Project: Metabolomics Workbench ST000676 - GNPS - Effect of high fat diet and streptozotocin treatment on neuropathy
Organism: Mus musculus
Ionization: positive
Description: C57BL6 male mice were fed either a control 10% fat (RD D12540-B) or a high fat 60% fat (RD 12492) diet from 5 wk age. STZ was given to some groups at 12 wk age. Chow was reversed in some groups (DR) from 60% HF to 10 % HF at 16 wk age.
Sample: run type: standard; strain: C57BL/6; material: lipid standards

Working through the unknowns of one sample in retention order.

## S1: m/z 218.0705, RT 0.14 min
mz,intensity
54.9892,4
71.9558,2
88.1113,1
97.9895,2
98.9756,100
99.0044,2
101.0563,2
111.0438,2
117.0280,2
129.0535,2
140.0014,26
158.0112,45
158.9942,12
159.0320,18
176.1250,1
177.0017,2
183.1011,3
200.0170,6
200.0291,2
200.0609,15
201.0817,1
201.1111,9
Probably not a sample metabolite as such: calcium adduct ion, CaC7H16NO4+.

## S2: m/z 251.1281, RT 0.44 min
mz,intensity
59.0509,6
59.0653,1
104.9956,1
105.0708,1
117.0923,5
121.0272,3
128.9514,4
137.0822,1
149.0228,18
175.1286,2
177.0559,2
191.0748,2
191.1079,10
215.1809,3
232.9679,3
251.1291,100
C14H19O4+; most likely C14H18O4 as [M+H]+. No structure assigned. Class: Benzene and substituted derivatives.
Fragment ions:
- 251.1291: C14H19O4+ precursor
- 191.1079: C12H15O2+
- 177.0559: C10H9O3+
- 149.0228: C8H5O3+
- 121.0272: C7H5O2+
- 105.0708: C8H9+
Structure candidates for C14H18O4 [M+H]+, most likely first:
- Dipropyl phthalate, CCCOC(=O)c1ccccc1C(=O)OCCC: 12%
- Diisopropyl phthalate, CC(C)OC(=O)c1ccccc1C(=O)OC(C)C: 9%
- not listed: 79%

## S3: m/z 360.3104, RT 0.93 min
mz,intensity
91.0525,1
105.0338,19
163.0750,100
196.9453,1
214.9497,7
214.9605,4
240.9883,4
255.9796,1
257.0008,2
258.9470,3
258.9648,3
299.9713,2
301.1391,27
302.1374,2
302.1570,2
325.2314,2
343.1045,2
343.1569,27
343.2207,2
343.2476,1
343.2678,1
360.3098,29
Ranked ion formulas (unconfirmed): C20H42NO4+ (29% of fragment height).

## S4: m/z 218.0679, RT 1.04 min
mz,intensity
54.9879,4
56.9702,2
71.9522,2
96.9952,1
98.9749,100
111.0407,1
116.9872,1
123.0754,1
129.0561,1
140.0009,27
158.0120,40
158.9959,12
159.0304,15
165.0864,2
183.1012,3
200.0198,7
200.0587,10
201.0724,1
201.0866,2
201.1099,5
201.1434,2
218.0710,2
Probably not a sample metabolite as such: calcium adduct ion, CaC5H17NO4Na+.

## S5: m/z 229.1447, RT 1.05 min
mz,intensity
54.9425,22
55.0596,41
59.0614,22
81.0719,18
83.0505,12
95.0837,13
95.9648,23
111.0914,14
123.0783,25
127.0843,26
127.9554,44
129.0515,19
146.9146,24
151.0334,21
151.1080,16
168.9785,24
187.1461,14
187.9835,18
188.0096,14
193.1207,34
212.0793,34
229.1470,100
Small ions: 111.0914 C6H11N2+, 59.0614 C2H7N2+.

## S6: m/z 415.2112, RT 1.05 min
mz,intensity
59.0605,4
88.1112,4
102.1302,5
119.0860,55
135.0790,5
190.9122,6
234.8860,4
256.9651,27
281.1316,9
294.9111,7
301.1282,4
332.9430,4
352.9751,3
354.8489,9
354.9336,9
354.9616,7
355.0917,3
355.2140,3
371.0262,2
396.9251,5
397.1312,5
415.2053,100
Small ions: 119.0860 C9H11+, 88.1112 C5H14N+, 59.0605 C2H7N2+.

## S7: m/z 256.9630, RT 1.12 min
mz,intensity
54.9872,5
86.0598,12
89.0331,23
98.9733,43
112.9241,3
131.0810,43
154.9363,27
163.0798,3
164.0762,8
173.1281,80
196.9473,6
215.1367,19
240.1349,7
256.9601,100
Likely inorganic or metal-containing ion.

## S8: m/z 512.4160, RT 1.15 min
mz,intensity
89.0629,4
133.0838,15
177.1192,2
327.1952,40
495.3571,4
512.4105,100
Ion formula probably C26H58NO8+. The call may need more than this one scan.

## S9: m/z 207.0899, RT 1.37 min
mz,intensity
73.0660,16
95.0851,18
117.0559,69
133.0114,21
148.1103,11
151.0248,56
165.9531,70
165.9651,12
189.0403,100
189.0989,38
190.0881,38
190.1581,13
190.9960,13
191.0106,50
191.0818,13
Small ions: 95.0851 C7H11+, 73.0660 C4H9O+.

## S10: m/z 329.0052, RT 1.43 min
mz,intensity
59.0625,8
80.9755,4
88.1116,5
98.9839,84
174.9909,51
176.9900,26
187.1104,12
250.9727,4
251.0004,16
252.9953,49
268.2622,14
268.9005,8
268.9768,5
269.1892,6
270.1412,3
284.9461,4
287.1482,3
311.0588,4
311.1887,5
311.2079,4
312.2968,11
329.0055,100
Small ions: 88.1116 C5H14N+. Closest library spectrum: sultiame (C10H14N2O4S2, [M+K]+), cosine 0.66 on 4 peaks; too weak to name it.

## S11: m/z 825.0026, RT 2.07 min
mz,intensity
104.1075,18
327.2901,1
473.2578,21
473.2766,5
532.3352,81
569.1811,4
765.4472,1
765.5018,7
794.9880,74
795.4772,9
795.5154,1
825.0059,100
Precursor loses CH2O to 794.9880. Small ions: 104.1075 C5H14NO+. Commonly read as 104.1075 (choline), though other structures fit.

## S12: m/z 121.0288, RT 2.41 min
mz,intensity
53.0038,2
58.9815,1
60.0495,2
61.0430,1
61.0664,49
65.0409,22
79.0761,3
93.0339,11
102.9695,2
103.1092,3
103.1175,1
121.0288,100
The ion is C7H5O2+.

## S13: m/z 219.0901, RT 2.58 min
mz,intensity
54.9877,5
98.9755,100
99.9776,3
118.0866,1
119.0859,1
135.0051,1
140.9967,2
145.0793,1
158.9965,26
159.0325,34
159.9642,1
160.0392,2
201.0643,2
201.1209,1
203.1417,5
Likely metal adduct ion.

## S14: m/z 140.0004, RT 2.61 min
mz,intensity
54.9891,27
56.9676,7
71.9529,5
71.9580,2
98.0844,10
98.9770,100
Likely inorganic or metal-containing ion.

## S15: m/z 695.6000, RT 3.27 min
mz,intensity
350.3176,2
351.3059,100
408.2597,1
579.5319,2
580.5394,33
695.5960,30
Ranked ion formulas (unconfirmed): C46H79O4+ (94% of fragment height).
